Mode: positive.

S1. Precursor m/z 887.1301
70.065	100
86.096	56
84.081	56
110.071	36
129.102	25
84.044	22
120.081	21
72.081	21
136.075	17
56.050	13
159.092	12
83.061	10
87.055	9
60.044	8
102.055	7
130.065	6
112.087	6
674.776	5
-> Small ions: 159.092 C10H11N2+, 130.065 C9H8N+, 129.102 C6H13N2O+, 120.081 C8H10N+, 112.087 C5H10N3+, 110.071 C5H8N3+, 102.055 C4H8NO2+, 87.055 C3H7N2O+, 86.096 C5H12N+, 84.081 C5H10N+, 84.044 C4H6NO+, 83.061 C4H7N2+, 72.081 C4H10N+, 70.065 C4H8N+, 60.044 C2H6NO+, 56.050 C3H6N+. Commonly read as 120.081 (phenylalanine immonium), 110.071 (histidine immonium), 86.096 (leucine or isoleucine immonium), though other structures fit. RT 290 s.

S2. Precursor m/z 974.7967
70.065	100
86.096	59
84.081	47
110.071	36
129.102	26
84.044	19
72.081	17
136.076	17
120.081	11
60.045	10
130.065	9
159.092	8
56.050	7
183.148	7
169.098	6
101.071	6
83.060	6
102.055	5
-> Small ions: 169.098 C8H13N2O2+, 159.092 C10H11N2+, 136.076 C8H10NO+, 130.065 C9H8N+, 129.102 C6H13N2O+, 120.081 C8H10N+, 110.071 C5H8N3+, 102.055 C4H8NO2+, 101.071 C4H9N2O+, 86.096 C5H12N+, 84.081 C5H10N+, 84.044 C4H6NO+, 83.060 C4H7N2+, 72.081 C4H10N+, 70.065 C4H8N+, 60.045 C2H6NO+, 56.050 C3H6N+. Commonly read as 136.076 (tyrosine immonium), 110.071 (histidine immonium), 86.096 (leucine or isoleucine immonium), though other structures fit. RT 293 s.

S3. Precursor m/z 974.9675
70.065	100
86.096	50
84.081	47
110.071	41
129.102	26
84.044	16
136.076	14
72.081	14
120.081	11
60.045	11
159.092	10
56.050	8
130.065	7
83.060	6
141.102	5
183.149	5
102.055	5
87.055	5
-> Small ions: 159.092 C10H11N2+, 141.102 C7H13N2O+, 136.076 C8H10NO+, 130.065 C9H8N+, 129.102 C6H13N2O+, 120.081 C8H10N+, 110.071 C5H8N3+, 102.055 C4H8NO2+, 86.096 C5H12N+, 84.081 C5H10N+, 84.044 C4H6NO+, 83.060 C4H7N2+, 72.081 C4H10N+, 70.065 C4H8N+, 60.045 C2H6NO+, 56.050 C3H6N+. Commonly read as 110.071 (histidine immonium), 86.096 (leucine or isoleucine immonium), 84.081 (lysine or pipecolate immonium), though other structures fit. RT 290 s.

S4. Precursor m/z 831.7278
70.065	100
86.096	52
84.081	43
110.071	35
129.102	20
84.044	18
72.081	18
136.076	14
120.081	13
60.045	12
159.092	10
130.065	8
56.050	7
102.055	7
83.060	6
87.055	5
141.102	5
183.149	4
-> Small ions: 159.092 C10H11N2+, 136.076 C8H10NO+, 130.065 C9H8N+, 129.102 C6H13N2O+, 120.081 C8H10N+, 110.071 C5H8N3+, 102.055 C4H8NO2+, 87.055 C3H7N2O+, 86.096 C5H12N+, 84.081 C5H10N+, 84.044 C4H6NO+, 83.060 C4H7N2+, 72.081 C4H10N+, 70.065 C4H8N+, 60.045 C2H6NO+, 56.050 C3H6N+. Commonly read as 110.071 (histidine immonium), 86.096 (leucine or isoleucine immonium), 84.081 (lysine or pipecolate immonium), though other structures fit. RT 290 s.

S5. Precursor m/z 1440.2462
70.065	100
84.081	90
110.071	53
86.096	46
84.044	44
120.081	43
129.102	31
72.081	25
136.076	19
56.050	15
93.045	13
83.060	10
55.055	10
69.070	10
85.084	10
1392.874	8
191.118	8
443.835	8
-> Small ions: 136.076 C8H10NO+, 129.102 C6H13N2O+, 120.081 C8H10N+, 110.071 C5H8N3+, 93.045 C5H5N2+, 86.096 C5H12N+, 84.081 C5H10N+, 84.044 C4H6NO+, 83.060 C4H7N2+, 72.081 C4H10N+, 70.065 C4H8N+, 69.070 C5H9+, 56.050 C3H6N+, 55.055 C4H7+. Commonly read as 136.076 (tyrosine immonium), 120.081 (phenylalanine immonium), 110.071 (histidine immonium), though other structures fit. RT 294 s.

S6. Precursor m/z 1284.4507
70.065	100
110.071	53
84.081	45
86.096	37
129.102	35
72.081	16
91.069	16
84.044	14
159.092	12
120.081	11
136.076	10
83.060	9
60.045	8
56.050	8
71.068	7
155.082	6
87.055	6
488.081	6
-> Small ions: 159.092 C10H11N2+, 155.082 C7H11N2O2+, 136.076 C8H10NO+, 129.102 C6H13N2O+, 120.081 C8H10N+, 110.071 C5H8N3+, 87.055 C3H7N2O+, 86.096 C5H12N+, 84.081 C5H10N+, 84.044 C4H6NO+, 83.060 C4H7N2+, 72.081 C4H10N+, 70.065 C4H8N+, 60.045 C2H6NO+, 56.050 C3H6N+. Commonly read as 110.071 (histidine immonium), 86.096 (leucine or isoleucine immonium), 84.081 (lysine or pipecolate immonium), though other structures fit. RT 290 s.

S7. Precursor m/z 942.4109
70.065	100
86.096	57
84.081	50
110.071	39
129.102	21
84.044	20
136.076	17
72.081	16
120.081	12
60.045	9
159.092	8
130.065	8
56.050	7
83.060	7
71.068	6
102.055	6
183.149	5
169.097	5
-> Small ions: 159.092 C10H11N2+, 136.076 C8H10NO+, 130.065 C9H8N+, 129.102 C6H13N2O+, 120.081 C8H10N+, 110.071 C5H8N3+, 102.055 C4H8NO2+, 86.096 C5H12N+, 84.081 C5H10N+, 84.044 C4H6NO+, 83.060 C4H7N2+, 72.081 C4H10N+, 70.065 C4H8N+, 60.045 C2H6NO+, 56.050 C3H6N+. Commonly read as 136.076 (tyrosine immonium), 110.071 (histidine immonium), 86.096 (leucine or isoleucine immonium), though other structures fit. RT 293 s.

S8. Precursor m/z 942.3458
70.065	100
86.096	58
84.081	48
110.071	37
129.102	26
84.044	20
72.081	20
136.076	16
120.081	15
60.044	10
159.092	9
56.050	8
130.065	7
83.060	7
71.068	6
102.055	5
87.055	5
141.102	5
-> Small ions: 159.092 C10H11N2+, 136.076 C8H10NO+, 130.065 C9H8N+, 129.102 C6H13N2O+, 120.081 C8H10N+, 110.071 C5H8N3+, 102.055 C4H8NO2+, 86.096 C5H12N+, 84.081 C5H10N+, 84.044 C4H6NO+, 83.060 C4H7N2+, 72.081 C4H10N+, 70.065 C4H8N+, 60.044 C2H6NO+, 56.050 C3H6N+. Commonly read as 136.076 (tyrosine immonium), 120.081 (phenylalanine immonium), 110.071 (histidine immonium), though other structures fit. RT 293 s.

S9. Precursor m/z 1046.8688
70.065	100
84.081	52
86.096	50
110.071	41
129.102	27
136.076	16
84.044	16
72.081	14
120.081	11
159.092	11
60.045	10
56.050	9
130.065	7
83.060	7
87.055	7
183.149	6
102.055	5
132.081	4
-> Small ions: 159.092 C10H11N2+, 136.076 C8H10NO+, 130.065 C9H8N+, 129.102 C6H13N2O+, 120.081 C8H10N+, 110.071 C5H8N3+, 87.055 C3H7N2O+, 86.096 C5H12N+, 84.081 C5H10N+, 84.044 C4H6NO+, 83.060 C4H7N2+, 72.081 C4H10N+, 70.065 C4H8N+, 60.045 C2H6NO+, 56.050 C3H6N+. Commonly read as 136.076 (tyrosine immonium), 110.071 (histidine immonium), 86.096 (leucine or isoleucine immonium), though other structures fit. RT 291 s.

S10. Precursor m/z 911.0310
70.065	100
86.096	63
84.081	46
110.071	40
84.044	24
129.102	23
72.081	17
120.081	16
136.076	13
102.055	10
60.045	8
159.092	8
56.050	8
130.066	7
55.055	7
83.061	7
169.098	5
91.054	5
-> Small ions: 169.098 C8H13N2O2+, 159.092 C10H11N2+, 136.076 C8H10NO+, 130.066 C9H8N+, 129.102 C6H13N2O+, 120.081 C8H10N+, 110.071 C5H8N3+, 102.055 C4H8NO2+, 86.096 C5H12N+, 84.081 C5H10N+, 84.044 C4H6NO+, 83.061 C4H7N2+, 72.081 C4H10N+, 70.065 C4H8N+, 60.045 C2H6NO+, 56.050 C3H6N+, 55.055 C4H7+. Commonly read as 120.081 (phenylalanine immonium), 110.071 (histidine immonium), 86.096 (leucine or isoleucine immonium), though other structures fit. RT 290 s.

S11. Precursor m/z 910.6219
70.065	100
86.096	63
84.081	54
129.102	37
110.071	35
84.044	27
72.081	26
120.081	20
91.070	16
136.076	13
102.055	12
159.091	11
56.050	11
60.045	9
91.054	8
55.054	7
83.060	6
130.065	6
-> Small ions: 159.091 C10H11N2+, 136.076 C8H10NO+, 130.065 C9H8N+, 129.102 C6H13N2O+, 120.081 C8H10N+, 110.071 C5H8N3+, 102.055 C4H8NO2+, 91.054 C7H7+, 86.096 C5H12N+, 84.081 C5H10N+, 84.044 C4H6NO+, 83.060 C4H7N2+, 72.081 C4H10N+, 70.065 C4H8N+, 60.045 C2H6NO+, 56.050 C3H6N+, 55.054 C4H7+. Commonly read as 120.081 (phenylalanine immonium), 110.071 (histidine immonium), 86.096 (leucine or isoleucine immonium), though other structures fit. RT 292 s.

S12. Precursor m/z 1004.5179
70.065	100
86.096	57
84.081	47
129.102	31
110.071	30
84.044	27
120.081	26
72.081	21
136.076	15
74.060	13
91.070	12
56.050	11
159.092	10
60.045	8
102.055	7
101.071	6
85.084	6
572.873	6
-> Small ions: 159.092 C10H11N2+, 136.076 C8H10NO+, 129.102 C6H13N2O+, 120.081 C8H10N+, 110.071 C5H8N3+, 102.055 C4H8NO2+, 101.071 C4H9N2O+, 86.096 C5H12N+, 84.081 C5H10N+, 84.044 C4H6NO+, 74.060 C3H8NO+, 72.081 C4H10N+, 70.065 C4H8N+, 60.045 C2H6NO+, 56.050 C3H6N+. Commonly read as 120.081 (phenylalanine immonium), 110.071 (histidine immonium), 86.096 (leucine or isoleucine immonium), though other structures fit. RT 290 s.

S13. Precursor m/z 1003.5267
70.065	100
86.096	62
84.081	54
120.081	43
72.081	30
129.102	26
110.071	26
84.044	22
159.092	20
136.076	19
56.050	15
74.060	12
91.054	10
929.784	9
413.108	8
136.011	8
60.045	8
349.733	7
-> Small ions: 159.092 C10H11N2+, 136.076 C8H10NO+, 129.102 C6H13N2O+, 120.081 C8H10N+, 110.071 C5H8N3+, 91.054 C7H7+, 86.096 C5H12N+, 84.081 C5H10N+, 84.044 C4H6NO+, 74.060 C3H8NO+, 72.081 C4H10N+, 70.065 C4H8N+, 60.045 C2H6NO+, 56.050 C3H6N+. Commonly read as 159.092 (tryptophan immonium), 136.076 (tyrosine immonium), 120.081 (phenylalanine immonium), though other structures fit. RT 289 s.

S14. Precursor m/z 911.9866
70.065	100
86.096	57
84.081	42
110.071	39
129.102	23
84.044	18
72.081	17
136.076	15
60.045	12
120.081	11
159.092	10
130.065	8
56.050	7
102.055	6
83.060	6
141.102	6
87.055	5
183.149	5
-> Small ions: 159.092 C10H11N2+, 141.102 C7H13N2O+, 136.076 C8H10NO+, 130.065 C9H8N+, 129.102 C6H13N2O+, 120.081 C8H10N+, 110.071 C5H8N3+, 102.055 C4H8NO2+, 87.055 C3H7N2O+, 86.096 C5H12N+, 84.081 C5H10N+, 84.044 C4H6NO+, 83.060 C4H7N2+, 72.081 C4H10N+, 70.065 C4H8N+, 60.045 C2H6NO+, 56.050 C3H6N+. Commonly read as 136.076 (tyrosine immonium), 110.071 (histidine immonium), 86.096 (leucine or isoleucine immonium), though other structures fit. RT 289 s.

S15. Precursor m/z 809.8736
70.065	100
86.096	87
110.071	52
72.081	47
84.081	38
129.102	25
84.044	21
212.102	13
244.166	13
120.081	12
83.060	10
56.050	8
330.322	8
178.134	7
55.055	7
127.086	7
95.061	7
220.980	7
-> Small ions: 129.102 C6H13N2O+, 120.081 C8H10N+, 110.071 C5H8N3+, 95.061 C5H7N2+, 86.096 C5H12N+, 84.081 C5H10N+, 84.044 C4H6NO+, 83.060 C4H7N2+, 72.081 C4H10N+, 70.065 C4H8N+, 56.050 C3H6N+, 55.055 C4H7+. Commonly read as 110.071 (histidine immonium), 86.096 (leucine or isoleucine immonium), 84.081 (lysine or pipecolate immonium), though other structures fit. RT 285 s.

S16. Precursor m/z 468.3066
110.071	100	C5H8N3+
468.306	78	C24H42N3O6+ precursor
156.077	35	C6H10N3O2+
120.081	17	C8H10N+
84.044	12	C4H6NO+
104.053	12
95.060	11	C5H7N2+
102.055	10	C4H8NO2+
277.118	9
146.063	9
166.086	8	C9H12NO2+
83.060	8	C4H7N2+
56.050	7	C3H6N+
422.298	6
93.045	6	C5H5N2+
174.058	5
61.011	4
231.113	4
-> Tentative composition C24H42N3O6+. (p = 0.60). RT 281 s.
Ranked candidates for C24H41N3O6 [M+H]+: CCCCCCCCC1OOC(CCCCCCCC(=O)NC(Cc2cnc[nH]2)C(=O)O)O1 (in silico): 0.14 | none of these: 0.86

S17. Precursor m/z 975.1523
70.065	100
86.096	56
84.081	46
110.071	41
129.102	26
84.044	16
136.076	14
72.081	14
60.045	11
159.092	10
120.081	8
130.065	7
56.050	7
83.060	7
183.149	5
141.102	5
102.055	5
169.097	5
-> Small ions: 159.092 C10H11N2+, 141.102 C7H13N2O+, 136.076 C8H10NO+, 130.065 C9H8N+, 129.102 C6H13N2O+, 120.081 C8H10N+, 110.071 C5H8N3+, 86.096 C5H12N+, 84.081 C5H10N+, 84.044 C4H6NO+, 83.060 C4H7N2+, 72.081 C4H10N+, 70.065 C4H8N+, 60.045 C2H6NO+, 56.050 C3H6N+. Commonly read as 110.071 (histidine immonium), 86.096 (leucine or isoleucine immonium), 84.081 (lysine or pipecolate immonium), though other structures fit. RT 289 s.

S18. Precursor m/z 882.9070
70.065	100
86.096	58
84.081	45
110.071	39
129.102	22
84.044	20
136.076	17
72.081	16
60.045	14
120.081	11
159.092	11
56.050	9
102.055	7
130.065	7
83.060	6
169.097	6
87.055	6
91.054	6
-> Small ions: 169.097 C8H13N2O2+, 159.092 C10H11N2+, 136.076 C8H10NO+, 130.065 C9H8N+, 129.102 C6H13N2O+, 120.081 C8H10N+, 110.071 C5H8N3+, 102.055 C4H8NO2+, 91.054 C7H7+, 87.055 C3H7N2O+, 86.096 C5H12N+, 84.081 C5H10N+, 84.044 C4H6NO+, 83.060 C4H7N2+, 72.081 C4H10N+, 70.065 C4H8N+, 60.045 C2H6NO+, 56.050 C3H6N+. Commonly read as 136.076 (tyrosine immonium), 110.071 (histidine immonium), 86.096 (leucine or isoleucine immonium), though other structures fit. RT 290 s.

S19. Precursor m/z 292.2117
99.044	100	C5H7O2+ (loss of C9H23NO3)
71.049	78	C4H7O+
117.055	62	C5H9O3+ (loss of C9H21NO2)
239.164	46	C14H23O3+ (loss of 2 H2O + NH3)
221.153	43	C14H21O2+ (loss of H9NO3)
87.044	38	C4H7O2+
69.070	24	C5H9+
123.080	24	C8H11O+ (loss of C6H19NO4)
67.054	24	C5H7+
95.086	23	C7H11+ (loss of C7H19NO5)
119.086	20	C9H11+ (loss of C5H19NO5)
175.148	19	C13H19+ (loss of CH11NO5)
115.039	19	C5H7O3+ (loss of C9H23NO2)
81.070	16	C6H9+
105.070	15	C8H9+ (loss of C6H21NO5)
55.054	14	C4H7+
79.054	13	C6H7+
203.143	11	C14H19O+ (loss of H11NO4)
-> A weak lead: FA 14:1;O3, C14H26O5, [M+NH4]+. (p = 0.71). RT 287 s.

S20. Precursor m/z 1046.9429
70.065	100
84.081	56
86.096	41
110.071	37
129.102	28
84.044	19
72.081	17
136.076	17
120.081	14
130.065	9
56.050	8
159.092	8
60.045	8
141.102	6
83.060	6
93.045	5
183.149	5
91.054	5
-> Small ions: 159.092 C10H11N2+, 141.102 C7H13N2O+, 136.076 C8H10NO+, 130.065 C9H8N+, 129.102 C6H13N2O+, 120.081 C8H10N+, 110.071 C5H8N3+, 86.096 C5H12N+, 84.081 C5H10N+, 84.044 C4H6NO+, 83.060 C4H7N2+, 72.081 C4H10N+, 70.065 C4H8N+, 60.045 C2H6NO+, 56.050 C3H6N+. Commonly read as 136.076 (tyrosine immonium), 110.071 (histidine immonium), 86.096 (leucine or isoleucine immonium), though other structures fit. RT 293 s.

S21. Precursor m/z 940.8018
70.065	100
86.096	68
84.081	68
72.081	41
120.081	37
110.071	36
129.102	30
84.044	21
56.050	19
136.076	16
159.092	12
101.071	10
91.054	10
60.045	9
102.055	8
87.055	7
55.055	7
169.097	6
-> Small ions: 169.097 C8H13N2O2+, 159.092 C10H11N2+, 136.076 C8H10NO+, 129.102 C6H13N2O+, 120.081 C8H10N+, 110.071 C5H8N3+, 102.055 C4H8NO2+, 101.071 C4H9N2O+, 91.054 C7H7+, 87.055 C3H7N2O+, 86.096 C5H12N+, 84.081 C5H10N+, 84.044 C4H6NO+, 72.081 C4H10N+, 70.065 C4H8N+, 60.045 C2H6NO+, 56.050 C3H6N+, 55.055 C4H7+. Commonly read as 136.076 (tyrosine immonium), 120.081 (phenylalanine immonium), 110.071 (histidine immonium), though other structures fit. RT 288 s.

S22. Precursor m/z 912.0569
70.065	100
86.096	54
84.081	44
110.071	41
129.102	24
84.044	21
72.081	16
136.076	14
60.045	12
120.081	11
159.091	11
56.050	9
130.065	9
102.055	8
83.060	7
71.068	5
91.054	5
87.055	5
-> Small ions: 159.091 C10H11N2+, 136.076 C8H10NO+, 130.065 C9H8N+, 129.102 C6H13N2O+, 120.081 C8H10N+, 110.071 C5H8N3+, 102.055 C4H8NO2+, 91.054 C7H7+, 86.096 C5H12N+, 84.081 C5H10N+, 84.044 C4H6NO+, 83.060 C4H7N2+, 72.081 C4H10N+, 70.065 C4H8N+, 60.045 C2H6NO+, 56.050 C3H6N+. Commonly read as 110.071 (histidine immonium), 86.096 (leucine or isoleucine immonium), 84.081 (lysine or pipecolate immonium), though other structures fit. RT 292 s.

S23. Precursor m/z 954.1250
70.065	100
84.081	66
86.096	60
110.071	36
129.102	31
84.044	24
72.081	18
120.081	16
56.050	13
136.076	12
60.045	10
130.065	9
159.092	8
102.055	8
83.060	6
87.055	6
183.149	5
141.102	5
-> Small ions: 159.092 C10H11N2+, 141.102 C7H13N2O+, 136.076 C8H10NO+, 130.065 C9H8N+, 129.102 C6H13N2O+, 120.081 C8H10N+, 110.071 C5H8N3+, 102.055 C4H8NO2+, 87.055 C3H7N2O+, 86.096 C5H12N+, 84.081 C5H10N+, 84.044 C4H6NO+, 83.060 C4H7N2+, 72.081 C4H10N+, 70.065 C4H8N+, 60.045 C2H6NO+, 56.050 C3H6N+. Commonly read as 120.081 (phenylalanine immonium), 110.071 (histidine immonium), 86.096 (leucine or isoleucine immonium), though other structures fit. RT 291 s.

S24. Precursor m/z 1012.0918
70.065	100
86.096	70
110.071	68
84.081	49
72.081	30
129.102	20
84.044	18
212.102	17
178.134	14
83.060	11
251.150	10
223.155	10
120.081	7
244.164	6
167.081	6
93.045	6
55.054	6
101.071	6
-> Small ions: 167.081 C8H11N2O2+, 129.102 C6H13N2O+, 120.081 C8H10N+, 110.071 C5H8N3+, 101.071 C4H9N2O+, 93.045 C5H5N2+, 86.096 C5H12N+, 84.081 C5H10N+, 84.044 C4H6NO+, 83.060 C4H7N2+, 72.081 C4H10N+, 70.065 C4H8N+, 55.054 C4H7+. Commonly read as 110.071 (histidine immonium), 86.096 (leucine or isoleucine immonium), 84.081 (lysine or pipecolate immonium), though other structures fit. RT 285 s.

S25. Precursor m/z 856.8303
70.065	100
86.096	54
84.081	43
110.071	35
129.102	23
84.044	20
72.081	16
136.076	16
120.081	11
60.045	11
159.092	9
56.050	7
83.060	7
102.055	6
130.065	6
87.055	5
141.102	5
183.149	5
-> Small ions: 159.092 C10H11N2+, 141.102 C7H13N2O+, 136.076 C8H10NO+, 130.065 C9H8N+, 129.102 C6H13N2O+, 120.081 C8H10N+, 110.071 C5H8N3+, 102.055 C4H8NO2+, 87.055 C3H7N2O+, 86.096 C5H12N+, 84.081 C5H10N+, 84.044 C4H6NO+, 83.060 C4H7N2+, 72.081 C4H10N+, 70.065 C4H8N+, 60.045 C2H6NO+, 56.050 C3H6N+. Commonly read as 136.076 (tyrosine immonium), 110.071 (histidine immonium), 86.096 (leucine or isoleucine immonium), though other structures fit. RT 292 s.

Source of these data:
Sample origin: Mus musculus
Acquired on: Q Exactive
Material: cecum
Extract: 70% methanol
Project: BAAT knockout mouse metabolome
